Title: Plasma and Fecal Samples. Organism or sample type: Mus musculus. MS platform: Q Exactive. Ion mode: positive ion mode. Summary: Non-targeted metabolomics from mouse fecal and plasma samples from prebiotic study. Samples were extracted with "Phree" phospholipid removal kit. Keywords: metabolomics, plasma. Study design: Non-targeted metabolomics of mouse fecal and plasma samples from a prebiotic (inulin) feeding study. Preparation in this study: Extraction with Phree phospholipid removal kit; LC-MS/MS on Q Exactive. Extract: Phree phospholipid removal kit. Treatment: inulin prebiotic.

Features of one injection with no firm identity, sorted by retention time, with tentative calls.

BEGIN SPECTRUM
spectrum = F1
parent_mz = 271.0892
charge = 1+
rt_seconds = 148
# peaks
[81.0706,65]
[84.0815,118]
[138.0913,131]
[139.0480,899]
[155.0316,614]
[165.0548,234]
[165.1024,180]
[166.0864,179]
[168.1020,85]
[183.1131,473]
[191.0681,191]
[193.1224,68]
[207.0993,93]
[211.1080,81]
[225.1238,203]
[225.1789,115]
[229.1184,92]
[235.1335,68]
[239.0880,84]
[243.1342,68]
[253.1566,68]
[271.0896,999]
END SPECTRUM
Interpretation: Losses from the precursor: C5H8O4 to 139.0480. By mass alone: 84.0815 C5H10N+, 81.0706 C6H9+. No confident formula. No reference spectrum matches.

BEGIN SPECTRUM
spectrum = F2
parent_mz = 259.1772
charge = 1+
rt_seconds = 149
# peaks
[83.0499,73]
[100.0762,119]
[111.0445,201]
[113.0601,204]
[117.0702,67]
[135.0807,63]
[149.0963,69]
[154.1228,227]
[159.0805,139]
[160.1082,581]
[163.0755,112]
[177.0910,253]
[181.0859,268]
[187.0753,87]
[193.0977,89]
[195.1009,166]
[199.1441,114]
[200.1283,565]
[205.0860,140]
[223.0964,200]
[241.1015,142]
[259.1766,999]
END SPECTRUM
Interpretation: Best ion formula, uncertain: C11H23N4O3+. This scan alone may not settle the call.
Fragment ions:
83.0499 C5H7O+
100.0762 C5H10NO+
111.0445 C6H7O2+
113.0601 C6H9O2+
117.0702 C9H9+
135.0807 C9H11O+
154.1228 C9H16NO+
160.1082 C6H14N3O2+
177.0910 C9H11N3O+•
181.0859 C8H11N3O2+•
195.1009 C9H13N3O2+•
199.1441 C10H19N2O2+
200.1283 C10H18NO3+
259.1766 C11H23N4O3+ (precursor)
Ranked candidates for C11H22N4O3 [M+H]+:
CC(C)C(NC(=O)CCCCNC(=N)N)C(=O)O (in silico) (0.10)
other (0.90)

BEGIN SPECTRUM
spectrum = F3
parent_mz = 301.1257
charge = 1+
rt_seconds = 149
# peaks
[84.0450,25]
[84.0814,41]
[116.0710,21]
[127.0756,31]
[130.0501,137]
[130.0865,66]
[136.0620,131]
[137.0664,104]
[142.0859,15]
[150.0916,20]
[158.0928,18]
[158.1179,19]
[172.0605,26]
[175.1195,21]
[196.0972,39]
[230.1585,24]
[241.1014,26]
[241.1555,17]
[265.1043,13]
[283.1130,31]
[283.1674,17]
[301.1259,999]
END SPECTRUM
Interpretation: By mass alone: 158.1179 C8H16NO2+, 158.0928 C6H12N3O2+, 150.0916 C9H12NO+, 136.0620 C5H6N5+, 130.0865 C6H12NO2+, 130.0501 C5H8NO3+, 127.0756 C7H11O2+, 116.0710 C5H10NO2+, 84.0814 C5H10N+, 84.0450 C4H6NO+. Often a marker: 136.0620 (protonated adenine), 84.0814 (lysine or pipecolate immonium), 84.0450 (glutamate or glutamine fragment); isomers are possible. No confident formula. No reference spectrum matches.

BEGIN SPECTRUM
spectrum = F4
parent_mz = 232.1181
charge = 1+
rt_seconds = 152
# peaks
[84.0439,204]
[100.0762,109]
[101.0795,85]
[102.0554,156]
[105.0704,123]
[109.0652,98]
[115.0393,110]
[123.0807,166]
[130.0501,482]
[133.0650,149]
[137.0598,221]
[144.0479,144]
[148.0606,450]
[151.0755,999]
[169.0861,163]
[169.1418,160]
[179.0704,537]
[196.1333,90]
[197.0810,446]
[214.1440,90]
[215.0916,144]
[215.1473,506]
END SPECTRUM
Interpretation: Best ion formula, uncertain: C10H18NO5+.
Fragment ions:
84.0439 C4H6NO+
100.0762 C5H10NO+
102.0554 C4H8NO2+
105.0704 C8H9+
109.0652 C7H9O+
115.0393 C5H7O3+
123.0807 C8H11O+
130.0501 C5H8NO3+
133.0650 C9H9O+
137.0598 C8H9O2+
148.0606 C5H10NO4+
151.0755 C9H11O2+
169.0861 C9H13O3+
179.0704 C10H11O3+
197.0810 C10H13O4+
215.0916 C10H15O5+

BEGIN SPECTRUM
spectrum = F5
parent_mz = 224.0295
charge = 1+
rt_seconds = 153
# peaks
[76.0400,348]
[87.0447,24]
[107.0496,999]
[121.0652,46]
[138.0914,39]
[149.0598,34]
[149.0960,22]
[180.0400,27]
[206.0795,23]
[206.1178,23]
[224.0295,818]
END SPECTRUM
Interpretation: By mass alone: 76.0400 C2H6NO2+. No confident formula. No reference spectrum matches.

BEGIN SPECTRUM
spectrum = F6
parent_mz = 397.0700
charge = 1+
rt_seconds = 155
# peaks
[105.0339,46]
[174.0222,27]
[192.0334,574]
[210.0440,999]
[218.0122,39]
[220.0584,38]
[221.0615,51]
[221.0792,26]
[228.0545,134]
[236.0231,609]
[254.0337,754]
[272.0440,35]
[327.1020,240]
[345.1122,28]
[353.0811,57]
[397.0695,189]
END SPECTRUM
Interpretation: Candidate ion formulas, none certain: C16H17N2O8S+ 0.60. Top candidate: [M+H]+ of C16H16N2O8S. Under C16H17N2O8S+: main product ions: 353.0811 C15H17N2O6S+, 254.0337 C7H12NO7S+, 236.0231 C7H10NO6S+, 210.0440 C6H12NO5S+, 192.0334 C6H10NO4S+, 105.0339 C7H5O+. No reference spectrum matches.

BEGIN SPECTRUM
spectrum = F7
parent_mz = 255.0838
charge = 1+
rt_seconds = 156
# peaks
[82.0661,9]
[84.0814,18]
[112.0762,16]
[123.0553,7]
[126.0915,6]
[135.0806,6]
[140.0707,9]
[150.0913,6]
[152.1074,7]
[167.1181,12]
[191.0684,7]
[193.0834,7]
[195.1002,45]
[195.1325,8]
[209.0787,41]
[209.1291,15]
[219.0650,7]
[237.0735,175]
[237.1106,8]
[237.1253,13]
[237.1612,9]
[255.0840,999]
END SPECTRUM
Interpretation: Losses from the precursor: H2O to 237.0735, CH2O2 to 209.0787. By mass alone: 112.0762 C6H10NO+. No confident formula. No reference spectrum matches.

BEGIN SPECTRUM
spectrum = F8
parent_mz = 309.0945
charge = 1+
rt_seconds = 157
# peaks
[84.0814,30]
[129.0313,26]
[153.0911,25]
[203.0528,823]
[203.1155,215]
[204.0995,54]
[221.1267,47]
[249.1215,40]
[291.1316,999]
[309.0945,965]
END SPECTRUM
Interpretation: Composition C13H18NaO7+; not identified further.

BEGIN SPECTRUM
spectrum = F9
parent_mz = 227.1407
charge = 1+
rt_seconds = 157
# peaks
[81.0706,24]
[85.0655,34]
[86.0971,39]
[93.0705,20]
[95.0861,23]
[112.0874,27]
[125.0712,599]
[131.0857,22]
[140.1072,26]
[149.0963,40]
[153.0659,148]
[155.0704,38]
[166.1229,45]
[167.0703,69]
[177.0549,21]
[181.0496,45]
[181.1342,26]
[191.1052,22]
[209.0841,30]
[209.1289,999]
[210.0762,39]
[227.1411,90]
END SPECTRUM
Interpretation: By mass alone: 153.0659 C7H9N2O2+, 125.0712 C6H9N2O+. No confident formula. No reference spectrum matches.

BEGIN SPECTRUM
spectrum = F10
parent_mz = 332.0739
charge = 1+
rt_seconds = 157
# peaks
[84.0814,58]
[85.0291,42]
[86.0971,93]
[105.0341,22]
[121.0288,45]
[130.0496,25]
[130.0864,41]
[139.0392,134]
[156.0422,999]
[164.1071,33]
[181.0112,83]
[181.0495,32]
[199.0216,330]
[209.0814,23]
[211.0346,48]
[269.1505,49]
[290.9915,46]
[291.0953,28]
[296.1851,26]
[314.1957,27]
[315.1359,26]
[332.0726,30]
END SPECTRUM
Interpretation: Tentatively Indoxyl-beta-glucuronide, O=C(O)C1OC(Oc2c[nH]c3ccccc23)C(O)C(O)C1O or a related isomer (C14H15NO7, [M+Na]+).
Fragment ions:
84.0814 C5H10N+
85.0291 C4H5O2+
121.0288 C7H5O2+
130.0864 C6H12NO2+
139.0392 C7H7O3+
156.0422 C8H7NNaO+
181.0112 C6H6NaO5+
199.0216 C6H8NaO6+
332.0726 C14H15NNaO7+ (precursor)
Ranked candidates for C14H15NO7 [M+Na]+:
Indoxyl-beta-glucuronide, O=C(O)C1OC(Oc2c[nH]c3ccccc23)C(O)C(O)C1O (0.46)
O=C(OC1=NCc2ccccc21)C1OC(O)(CO)C(O)C1O (0.05)
O=C(O)C1OC(Oc2cc3ccccc3[nH]2)C(O)C(O)C1O (0.03)
other (0.46)

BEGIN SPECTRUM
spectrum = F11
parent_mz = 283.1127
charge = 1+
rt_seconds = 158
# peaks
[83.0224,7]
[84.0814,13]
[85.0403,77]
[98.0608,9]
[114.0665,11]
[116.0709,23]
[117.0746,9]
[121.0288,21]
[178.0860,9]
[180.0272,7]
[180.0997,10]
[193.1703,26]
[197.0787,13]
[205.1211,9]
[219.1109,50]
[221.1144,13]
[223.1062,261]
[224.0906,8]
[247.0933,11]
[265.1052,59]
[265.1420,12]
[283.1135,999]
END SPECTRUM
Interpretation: By mass alone: 116.0709 C5H10NO2+, 85.0403 C3H5N2O+. Candidate ion formulas, none certain: C9H19N2O8+ 0.14. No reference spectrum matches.

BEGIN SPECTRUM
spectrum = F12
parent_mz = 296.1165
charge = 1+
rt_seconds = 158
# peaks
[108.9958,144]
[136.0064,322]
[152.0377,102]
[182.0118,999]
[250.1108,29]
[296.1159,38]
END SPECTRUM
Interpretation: Likely formula C11H21NO6S ([M+H]+, ion C11H22NO6S+). Likely class: Carboxylic acids and derivatives.
Fragment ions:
108.9958 C2H5O3S+
136.0064 C3H6NO3S+
152.0377 C4H10NO3S+
182.0118 C4H8NO5S+
296.1159 C11H22NO6S+ (precursor)
Ranked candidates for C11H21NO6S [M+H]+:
CCCCCC(=O)CC(NCCS(=O)(=O)O)C(=O)O (in silico) (0.19)
other (0.81)

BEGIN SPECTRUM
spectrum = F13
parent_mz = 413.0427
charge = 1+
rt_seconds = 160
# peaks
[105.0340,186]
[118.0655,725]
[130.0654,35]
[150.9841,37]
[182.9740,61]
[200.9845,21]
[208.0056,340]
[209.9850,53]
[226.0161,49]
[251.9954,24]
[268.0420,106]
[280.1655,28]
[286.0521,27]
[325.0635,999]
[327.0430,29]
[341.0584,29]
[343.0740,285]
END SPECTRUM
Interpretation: Probably not a sample metabolite as such: iron adduct ion, FeC18H17N2O6+.

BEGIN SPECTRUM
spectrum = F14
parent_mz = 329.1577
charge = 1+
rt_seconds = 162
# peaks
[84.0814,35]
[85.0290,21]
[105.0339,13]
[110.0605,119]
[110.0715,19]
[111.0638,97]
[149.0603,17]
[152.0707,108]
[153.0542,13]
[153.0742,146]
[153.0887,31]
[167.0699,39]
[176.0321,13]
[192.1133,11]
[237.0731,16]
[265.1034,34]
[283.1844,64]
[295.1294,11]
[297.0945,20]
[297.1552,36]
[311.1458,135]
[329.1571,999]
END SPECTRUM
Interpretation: By mass alone: 152.0707 C8H10NO2+, 110.0715 C5H8N3+, 110.0605 C6H8NO+, 85.0290 C4H5O2+, 84.0814 C5H10N+. Often a marker: 84.0814 (lysine or pipecolate immonium); isomers are possible. Candidate ion formulas, none certain: C12H21N6O5+ 0.27. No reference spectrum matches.

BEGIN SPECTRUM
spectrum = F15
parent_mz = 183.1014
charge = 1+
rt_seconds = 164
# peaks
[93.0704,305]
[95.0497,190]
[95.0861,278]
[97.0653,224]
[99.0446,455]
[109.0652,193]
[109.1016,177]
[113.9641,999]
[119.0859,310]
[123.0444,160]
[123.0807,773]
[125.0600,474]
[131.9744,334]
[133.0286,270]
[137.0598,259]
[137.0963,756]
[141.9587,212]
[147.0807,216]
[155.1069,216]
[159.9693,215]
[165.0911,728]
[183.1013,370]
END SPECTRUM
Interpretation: Likely formula C10H14O3 ([M+H]+, ion C10H15O3+).
Fragment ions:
93.0704 C7H9+
95.0497 C6H7O+
95.0861 C7H11+
97.0653 C6H9O+
99.0446 C5H7O2+
109.0652 C7H9O+
109.1016 C8H13+
119.0859 C9H11+
123.0444 C7H7O2+
123.0807 C8H11O+
125.0600 C7H9O2+
137.0598 C8H9O2+
137.0963 C9H13O+
147.0807 C10H11O+
155.1069 C9H15O2+
165.0911 C10H13O2+
183.1013 C10H15O3+ (precursor)

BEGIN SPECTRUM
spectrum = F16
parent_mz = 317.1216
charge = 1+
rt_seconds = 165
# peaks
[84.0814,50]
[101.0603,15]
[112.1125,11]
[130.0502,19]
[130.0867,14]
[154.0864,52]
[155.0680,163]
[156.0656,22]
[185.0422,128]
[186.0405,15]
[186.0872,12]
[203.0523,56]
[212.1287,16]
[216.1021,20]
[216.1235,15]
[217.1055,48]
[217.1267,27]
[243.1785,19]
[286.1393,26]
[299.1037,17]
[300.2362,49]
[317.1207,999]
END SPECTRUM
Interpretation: Losses from the precursor: C6H10O5 to 155.0680. By mass alone: 156.0656 C7H10NO3+, 154.0864 C8H12NO2+, 130.0867 C6H12NO2+, 130.0502 C5H8NO3+, 112.1125 C7H14N+, 101.0603 C5H9O2+, 84.0814 C5H10N+. Often a marker: 84.0814 (lysine or pipecolate immonium); isomers are possible. No confident formula. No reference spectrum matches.

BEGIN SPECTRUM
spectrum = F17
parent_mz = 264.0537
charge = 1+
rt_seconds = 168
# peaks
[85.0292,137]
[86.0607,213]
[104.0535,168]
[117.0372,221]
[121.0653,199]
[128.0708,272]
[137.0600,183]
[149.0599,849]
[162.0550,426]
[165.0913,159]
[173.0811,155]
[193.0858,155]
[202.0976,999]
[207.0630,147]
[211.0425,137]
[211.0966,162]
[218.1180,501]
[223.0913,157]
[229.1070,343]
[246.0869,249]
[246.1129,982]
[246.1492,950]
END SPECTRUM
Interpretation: Best ion formula, uncertain: C9H14NO6S+. Another ion of the same compound would help confirm this.

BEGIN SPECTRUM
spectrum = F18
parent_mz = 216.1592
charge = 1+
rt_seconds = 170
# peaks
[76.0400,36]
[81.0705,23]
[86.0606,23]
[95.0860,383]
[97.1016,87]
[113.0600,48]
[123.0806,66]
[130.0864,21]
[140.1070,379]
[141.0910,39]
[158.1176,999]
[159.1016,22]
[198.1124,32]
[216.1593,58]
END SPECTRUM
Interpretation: [M+H]+ of C11H21NO3; best candidate, uncertain: CC(=O)CC(C)NCCCCCC(=O)O.
Fragment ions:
95.0860 C7H11+
97.1016 C7H13+
113.0600 C6H9O2+
123.0806 C8H11O+
140.1070 C8H14NO+
158.1176 C8H16NO2+
216.1593 C11H22NO3+ (precursor)
Ranked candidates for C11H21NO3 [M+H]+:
CC(=O)CC(C)NCCCCCC(=O)O (0.54)
other (0.46)

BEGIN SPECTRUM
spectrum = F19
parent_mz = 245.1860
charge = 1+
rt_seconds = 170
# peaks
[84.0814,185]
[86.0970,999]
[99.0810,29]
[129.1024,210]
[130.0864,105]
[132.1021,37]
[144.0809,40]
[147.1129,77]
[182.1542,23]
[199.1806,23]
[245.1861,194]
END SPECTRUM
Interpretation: Tentatively Leucylleucine, CC(C)CC(N)C(=O)NC(CC(C)C)C(=O)O or a related isomer (C12H24N2O3, [M+H]+). Likely class: Carboxylic acids and derivatives.
Fragment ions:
84.0814 C5H10N+
86.0970 C5H12N+
129.1024 C6H13N2O+
130.0864 C6H12NO2+
147.1129 C6H15N2O2+
245.1861 C12H25N2O3+ (precursor)
Ranked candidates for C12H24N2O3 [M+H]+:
Leucylleucine, CC(C)CC(N)C(=O)NC(CC(C)C)C(=O)O (0.12)
Isoleucylisoleucine, CCC(C)C(N)C(=O)NC(C(=O)O)C(C)CC (0.06)
H-Leu-Ile-OH, CCC(C)C(NC(=O)C(N)CC(C)C)C(=O)O (0.06)
H-Ile-Leu-OH, CCC(C)C(N)C(=O)NC(CC(C)C)C(=O)O (0.03)
other (0.73)

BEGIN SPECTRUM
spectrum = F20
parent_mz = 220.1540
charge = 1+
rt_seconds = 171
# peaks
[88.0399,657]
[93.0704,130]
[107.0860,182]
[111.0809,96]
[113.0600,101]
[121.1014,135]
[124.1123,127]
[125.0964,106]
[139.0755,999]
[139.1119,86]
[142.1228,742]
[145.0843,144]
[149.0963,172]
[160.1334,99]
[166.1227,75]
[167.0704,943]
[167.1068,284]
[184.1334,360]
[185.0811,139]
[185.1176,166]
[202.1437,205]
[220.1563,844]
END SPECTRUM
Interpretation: Best ion formula, uncertain: C10H22NO4+.
Fragment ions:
88.0399 C3H6NO2+
93.0704 C7H9+
107.0860 C8H11+
111.0809 C7H11O+
113.0600 C6H9O2+
121.1014 C9H13+
124.1123 C8H14N+
125.0964 C8H13O+
139.0755 C8H11O2+
139.1119 C9H15O+
142.1228 C8H16NO+
149.0963 C10H13O+
160.1334 C8H18NO2+
166.1227 C10H16NO+
167.1068 C10H15O2+
184.1334 C10H18NO2+
185.1176 C10H17O3+
202.1437 C10H20NO3+
220.1563 C10H22NO4+ (precursor)

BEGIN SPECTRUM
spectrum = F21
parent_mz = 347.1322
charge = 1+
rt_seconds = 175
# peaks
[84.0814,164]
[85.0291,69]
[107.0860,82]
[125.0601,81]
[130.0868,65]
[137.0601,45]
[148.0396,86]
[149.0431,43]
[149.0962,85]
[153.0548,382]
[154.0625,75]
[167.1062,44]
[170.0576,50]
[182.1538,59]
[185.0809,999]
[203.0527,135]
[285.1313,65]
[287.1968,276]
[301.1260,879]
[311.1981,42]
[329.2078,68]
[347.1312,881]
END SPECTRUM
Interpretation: By mass alone: 153.0548 C8H9O3+, 149.0962 C10H13O+, 130.0868 C6H12NO2+, 125.0601 C7H9O2+, 107.0860 C8H11+, 85.0291 C4H5O2+, 84.0814 C5H10N+. Often a marker: 84.0814 (lysine or pipecolate immonium); isomers are possible. No confident formula. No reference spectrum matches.

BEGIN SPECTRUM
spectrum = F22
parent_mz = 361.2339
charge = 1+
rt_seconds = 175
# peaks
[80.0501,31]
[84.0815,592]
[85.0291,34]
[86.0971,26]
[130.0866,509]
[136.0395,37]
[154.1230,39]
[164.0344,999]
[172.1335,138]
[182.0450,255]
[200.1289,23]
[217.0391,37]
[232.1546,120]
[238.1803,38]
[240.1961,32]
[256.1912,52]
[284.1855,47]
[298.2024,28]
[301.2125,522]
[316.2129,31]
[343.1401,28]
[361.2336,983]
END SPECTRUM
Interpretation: Likely formula C17H32N2O6 ([M+H]+, ion C17H33N2O6+). Likely class: Carboxylic acids and derivatives.
Fragment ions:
84.0815 C5H10N+
130.0866 C6H12NO2+
164.0344 C8H6NO3+
172.1335 C9H18NO2+
182.0450 C8H8NO4+
232.1546 C11H22NO4+
256.1912 C14H26NO3+
284.1855 C15H26NO4+
301.2125 C15H29N2O4+
361.2336 C17H33N2O6+ (precursor)
